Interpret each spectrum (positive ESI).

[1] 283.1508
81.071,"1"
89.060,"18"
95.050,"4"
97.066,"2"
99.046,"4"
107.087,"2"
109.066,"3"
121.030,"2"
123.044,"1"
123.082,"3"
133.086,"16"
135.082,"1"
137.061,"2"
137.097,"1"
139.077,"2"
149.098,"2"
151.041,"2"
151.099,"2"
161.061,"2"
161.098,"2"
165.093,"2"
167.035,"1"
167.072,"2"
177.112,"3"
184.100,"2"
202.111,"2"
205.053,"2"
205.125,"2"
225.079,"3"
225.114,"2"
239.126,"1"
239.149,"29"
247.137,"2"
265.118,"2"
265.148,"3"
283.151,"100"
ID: Ion formula probably C13H24NaO5+. A better scan would help confirm this. Estimated probability 0.68. Observed at 1.3 min.
Assigned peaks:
283.151 precursor
239.126 C11H20NaO4+
177.112 C8H17O4+
133.086 C6H13O3+
123.044 C7H7O2+
95.050 C6H7O+
89.060 C4H9O2+

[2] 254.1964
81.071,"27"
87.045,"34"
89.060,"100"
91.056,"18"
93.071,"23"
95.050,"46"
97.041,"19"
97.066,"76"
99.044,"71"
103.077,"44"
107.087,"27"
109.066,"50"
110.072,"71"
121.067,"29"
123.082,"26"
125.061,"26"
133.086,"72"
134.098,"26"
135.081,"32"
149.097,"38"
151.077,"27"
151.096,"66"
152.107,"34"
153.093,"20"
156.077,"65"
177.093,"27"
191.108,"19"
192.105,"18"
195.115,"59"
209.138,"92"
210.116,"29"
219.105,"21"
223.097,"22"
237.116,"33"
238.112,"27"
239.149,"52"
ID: Ion formula probably C11H28NO5+. Observed at 1.4 min.

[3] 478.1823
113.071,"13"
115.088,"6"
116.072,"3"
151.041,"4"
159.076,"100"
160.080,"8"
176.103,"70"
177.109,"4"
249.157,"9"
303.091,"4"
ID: Low-mass fragments fit 159.076 C6H11N2O3+, 113.071 C5H9N2O+. No confident formula. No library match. Observed at 1.4 min.

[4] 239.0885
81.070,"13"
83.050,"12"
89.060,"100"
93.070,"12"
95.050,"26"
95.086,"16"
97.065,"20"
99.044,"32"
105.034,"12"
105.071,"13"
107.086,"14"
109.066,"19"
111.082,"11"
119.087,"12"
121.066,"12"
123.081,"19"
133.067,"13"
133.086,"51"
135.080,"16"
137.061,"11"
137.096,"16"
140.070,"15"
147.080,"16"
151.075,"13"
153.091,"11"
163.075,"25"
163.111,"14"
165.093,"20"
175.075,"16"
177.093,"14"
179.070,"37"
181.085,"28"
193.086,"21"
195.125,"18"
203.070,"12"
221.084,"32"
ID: Low-mass fragments fit 137.096 C9H13O+, 133.086 C6H13O3+, 107.086 C8H11+, 99.044 C5H7O2+, 97.065 C6H9O+, 95.086 C7H11+, 95.050 C6H7O+, 93.070 C7H9+, 89.060 C4H9O2+, 81.070 C6H9+. Commonly read as 133.086 (polyethylene glycol unit), 89.060 (polyethylene glycol unit), though other structures fit. No confident formula. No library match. Observed at 1.4 min.

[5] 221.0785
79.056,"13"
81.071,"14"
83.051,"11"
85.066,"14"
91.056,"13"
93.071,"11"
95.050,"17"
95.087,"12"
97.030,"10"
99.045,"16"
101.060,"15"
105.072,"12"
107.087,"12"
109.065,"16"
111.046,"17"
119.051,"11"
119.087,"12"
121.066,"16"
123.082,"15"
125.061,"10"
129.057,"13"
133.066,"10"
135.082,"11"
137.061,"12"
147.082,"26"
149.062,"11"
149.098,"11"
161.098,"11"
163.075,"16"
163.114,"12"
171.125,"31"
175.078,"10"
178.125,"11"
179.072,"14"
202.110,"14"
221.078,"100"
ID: Ion formula probably C10H14NaO4+. A better scan would help confirm this. Observed at 1.4 min.

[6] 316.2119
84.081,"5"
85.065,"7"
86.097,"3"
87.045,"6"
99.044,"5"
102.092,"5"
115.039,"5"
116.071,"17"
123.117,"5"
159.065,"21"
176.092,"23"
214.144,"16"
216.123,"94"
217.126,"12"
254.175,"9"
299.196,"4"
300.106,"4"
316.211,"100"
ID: Tentatively COC(=O)CCC(=O)OCCN1C(C)(C)CC(O)CC1(C)C (C16H29NO5, [M+H]+). Estimated probability 0.62. Observed at 1.4 min.
Assigned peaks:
316.211 precursor
254.175 C14H24NO3+
216.123 C10H18NO4+
214.144 C11H20NO3+
176.092 C7H14NO4+
159.065 C7H11O4+
123.117 C9H15+
116.071 C5H10NO2+
115.039 C5H7O3+
102.092 C5H12NO+
99.044 C5H7O2+
87.045 C4H7O2+
85.065 C5H9O+
84.081 C5H10N+
Possible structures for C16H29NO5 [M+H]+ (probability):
COC(=O)CCC(=O)OCCN1C(C)(C)CC(O)CC1(C)C: 0.62
C=C(CC(=O)OC)OOCCN1C(C)(C)CC(O)CC1(C)C: 0.06
COC(=O)CCC(=O)OCCN1C(C)(C)CCC(O)C1(C)C: 0.03
other: 0.29

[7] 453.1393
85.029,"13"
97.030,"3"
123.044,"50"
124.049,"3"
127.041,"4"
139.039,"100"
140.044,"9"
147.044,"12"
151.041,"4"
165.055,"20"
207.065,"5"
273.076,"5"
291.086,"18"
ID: Tentatively Catechin 7-O-glucopyranoside, OCC1OC(Oc2cc(O)c3c(c2)OC(c2ccc(O)c(O)c2)C(O)C3)C(O)C(O)C1O or a related isomer (C21H24O11, [M+H]+). Class: Flavonoids. Estimated probability 0.50. Observed at 1.4 min.
Assigned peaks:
291.086 C15H15O6+
273.076 C15H13O5+
207.065 C11H11O4+
165.055 C9H9O3+
147.044 C9H7O2+
139.039 C7H7O3+
123.044 C7H7O2+
85.029 C4H5O2+
Possible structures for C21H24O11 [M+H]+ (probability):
Catechin 7-O-glucopyranoside, OCC1OC(Oc2cc(O)c3c(c2)OC(c2ccc(O)c(O)c2)C(O)C3)C(O)C(O)C1O: 0.50
Catechin-5-O-glucoside, OCC1OC(Oc2cc(O)cc3c2CC(O)C(c2ccc(O)c(O)c2)O3)C(O)C(O)C1O: 0.17
Catechin 4'-O-glucopyranoside, OCC1OC(Oc2ccc(C3Oc4cc(O)cc(O)c4CC3O)cc2O)C(O)C(O)C1O: 0.07
Catechin 3'-glucoside, OCC1OC(Oc2cc(C3Oc4cc(O)cc(O)c4CC3O)ccc2O)C(O)C(O)C1O: 0.05
other: 0.21

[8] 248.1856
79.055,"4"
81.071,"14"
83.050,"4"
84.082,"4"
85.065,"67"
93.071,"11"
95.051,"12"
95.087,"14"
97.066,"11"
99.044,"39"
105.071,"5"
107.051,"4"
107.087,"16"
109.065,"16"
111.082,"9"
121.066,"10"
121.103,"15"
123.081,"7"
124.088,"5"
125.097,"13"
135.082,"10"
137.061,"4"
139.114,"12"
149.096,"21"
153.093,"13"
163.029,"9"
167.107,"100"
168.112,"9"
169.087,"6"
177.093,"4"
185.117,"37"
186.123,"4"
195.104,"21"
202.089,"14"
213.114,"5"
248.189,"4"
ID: Ion C12H26NO4+, likely [M+NH4]+ of C12H22O4; structure open. Estimated probability 0.84. Observed at 1.4 min.
Assigned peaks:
248.189 precursor
185.117 C10H17O3+
167.107 C10H15O2+
149.096 C10H13O+
109.065 C7H9O+
105.071 C8H9+
99.044 C5H7O2+
85.065 C5H9O+
83.050 C5H7O+

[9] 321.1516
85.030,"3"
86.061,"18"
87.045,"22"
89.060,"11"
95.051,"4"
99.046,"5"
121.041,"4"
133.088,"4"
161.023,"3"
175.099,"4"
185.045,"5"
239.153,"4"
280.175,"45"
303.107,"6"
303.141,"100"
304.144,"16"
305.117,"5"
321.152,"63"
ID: Losses from the precursor: H2O to 303.141. Low-mass fragments fit 89.060 C4H9O2+, 87.045 C4H7O2+, 86.061 C4H8NO+. No confident formula. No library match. Observed at 1.4 min.

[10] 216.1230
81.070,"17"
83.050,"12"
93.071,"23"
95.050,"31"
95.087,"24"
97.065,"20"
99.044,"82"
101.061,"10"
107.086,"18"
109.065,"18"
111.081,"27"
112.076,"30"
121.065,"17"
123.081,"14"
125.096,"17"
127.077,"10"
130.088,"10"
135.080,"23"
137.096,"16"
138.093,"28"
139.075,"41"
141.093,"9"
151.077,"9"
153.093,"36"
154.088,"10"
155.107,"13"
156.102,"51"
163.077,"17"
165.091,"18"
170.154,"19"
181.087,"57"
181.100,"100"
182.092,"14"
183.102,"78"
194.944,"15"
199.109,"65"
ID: The ion is C10H18NO4+. Observed at 1.4 min.

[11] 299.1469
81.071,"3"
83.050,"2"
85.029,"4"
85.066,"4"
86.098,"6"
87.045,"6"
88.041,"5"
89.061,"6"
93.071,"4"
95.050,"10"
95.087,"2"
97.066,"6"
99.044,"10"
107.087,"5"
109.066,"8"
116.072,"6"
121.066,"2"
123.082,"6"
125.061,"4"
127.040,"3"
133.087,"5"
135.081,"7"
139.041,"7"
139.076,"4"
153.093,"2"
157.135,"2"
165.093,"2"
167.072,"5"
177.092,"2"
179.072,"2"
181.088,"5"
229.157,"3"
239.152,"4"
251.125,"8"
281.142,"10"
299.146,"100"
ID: Low-mass fragments fit 99.044 C5H7O2+, 95.050 C6H7O+. No confident formula. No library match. Observed at 1.5 min.

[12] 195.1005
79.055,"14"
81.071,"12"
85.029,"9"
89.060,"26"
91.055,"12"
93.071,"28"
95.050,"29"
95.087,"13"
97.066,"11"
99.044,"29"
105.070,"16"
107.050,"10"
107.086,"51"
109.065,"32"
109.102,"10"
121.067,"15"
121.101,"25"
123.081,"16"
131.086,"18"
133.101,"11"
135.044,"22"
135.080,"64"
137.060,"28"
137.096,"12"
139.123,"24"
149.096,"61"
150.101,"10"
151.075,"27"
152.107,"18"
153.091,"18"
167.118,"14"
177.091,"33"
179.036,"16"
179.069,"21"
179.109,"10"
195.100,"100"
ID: Ion C11H15O3+, likely [M+H]+ of C11H14O3; structure open. A better scan would help confirm this. Estimated probability 0.87. Observed at 1.5 min.
Assigned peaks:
195.100 precursor
177.091 C11H13O2+
153.091 C9H13O2+
151.075 C9H11O2+
149.096 C10H13O+
137.096 C9H13O+
137.060 C8H9O2+
135.044 C8H7O2+
133.101 C10H13+
131.086 C10H11+
121.101 C9H13+
109.102 C8H13+
109.065 C7H9O+
107.086 C8H11+
107.050 C7H7O+
105.070 C8H9+
99.044 C5H7O2+
95.050 C6H7O+
91.055 C7H7+
85.029 C4H5O2+
81.071 C6H9+
79.055 C6H7+

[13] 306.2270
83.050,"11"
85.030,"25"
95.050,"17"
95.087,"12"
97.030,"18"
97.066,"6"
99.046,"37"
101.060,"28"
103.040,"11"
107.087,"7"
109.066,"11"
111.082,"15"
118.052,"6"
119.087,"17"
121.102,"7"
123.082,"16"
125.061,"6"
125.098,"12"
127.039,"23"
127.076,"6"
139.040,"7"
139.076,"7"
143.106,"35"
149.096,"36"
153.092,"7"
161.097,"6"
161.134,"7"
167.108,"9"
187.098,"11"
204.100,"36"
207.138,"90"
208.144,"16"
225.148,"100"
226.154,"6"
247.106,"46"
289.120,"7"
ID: Ion formula probably C15H32NO5+. The call may need more than this one scan. Estimated probability 0.55. Observed at 1.5 min.
Assigned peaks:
225.148 C13H21O3+
207.138 C13H19O2+
149.096 C10H13O+
143.106 C8H15O2+
139.076 C8H11O2+
127.039 C6H7O3+
101.060 C5H9O2+
83.050 C5H7O+

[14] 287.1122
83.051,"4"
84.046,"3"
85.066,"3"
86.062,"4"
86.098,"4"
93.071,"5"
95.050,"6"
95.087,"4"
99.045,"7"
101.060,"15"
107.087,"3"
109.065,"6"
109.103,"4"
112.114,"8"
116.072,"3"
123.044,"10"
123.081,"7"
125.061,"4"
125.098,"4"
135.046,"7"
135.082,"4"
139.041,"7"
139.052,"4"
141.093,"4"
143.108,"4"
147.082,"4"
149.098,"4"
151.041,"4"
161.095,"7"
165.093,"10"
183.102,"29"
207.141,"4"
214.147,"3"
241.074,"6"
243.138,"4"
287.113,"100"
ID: Low-mass fragments fit 123.044 C7H7O2+, 109.065 C7H9O+, 101.060 C5H9O2+, 99.045 C5H7O2+, 95.050 C6H7O+. No confident formula. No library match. Observed at 1.5 min.

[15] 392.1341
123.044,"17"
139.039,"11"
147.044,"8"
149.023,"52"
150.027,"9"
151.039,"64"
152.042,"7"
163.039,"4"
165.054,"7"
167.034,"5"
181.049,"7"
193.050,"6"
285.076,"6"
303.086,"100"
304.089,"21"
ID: Ion C19H22NO8+, likely [M+NH4]+ of C19H18O8; structure open. Estimated probability 0.89. Observed at 1.5 min.
Assigned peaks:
303.086 C16H15O6+
285.076 C16H13O5+
193.050 C10H9O4+
181.049 C9H9O4+
167.034 C8H7O4+
165.054 C9H9O3+
151.039 C8H7O3+
149.023 C8H5O3+
147.044 C9H7O2+
139.039 C7H7O3+
123.044 C7H7O2+

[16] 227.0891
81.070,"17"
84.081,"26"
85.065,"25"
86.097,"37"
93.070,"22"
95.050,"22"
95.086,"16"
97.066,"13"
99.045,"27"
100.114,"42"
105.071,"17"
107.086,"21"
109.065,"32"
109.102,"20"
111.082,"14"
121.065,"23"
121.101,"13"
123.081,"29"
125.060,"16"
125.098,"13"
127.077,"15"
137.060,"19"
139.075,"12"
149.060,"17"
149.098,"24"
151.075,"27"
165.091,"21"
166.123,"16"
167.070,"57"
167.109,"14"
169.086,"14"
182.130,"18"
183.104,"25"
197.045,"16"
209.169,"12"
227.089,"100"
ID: Low-mass fragments fit 99.045 C5H7O2+, 95.086 C7H11+, 85.065 C5H9O+, 84.081 C5H10N+, 81.070 C6H9+. Commonly read as 84.081 (lysine or pipecolate immonium), though other structures fit. No confident formula. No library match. Observed at 1.6 min.

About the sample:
Source given for the study: environmental samples
Mass spectrometer: Q-Exactive
Preparation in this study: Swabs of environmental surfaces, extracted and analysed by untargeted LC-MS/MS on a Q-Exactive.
Setting: human habitat
Material: environmental swab
Dataset: MS Human Habitat Group 2
Tags: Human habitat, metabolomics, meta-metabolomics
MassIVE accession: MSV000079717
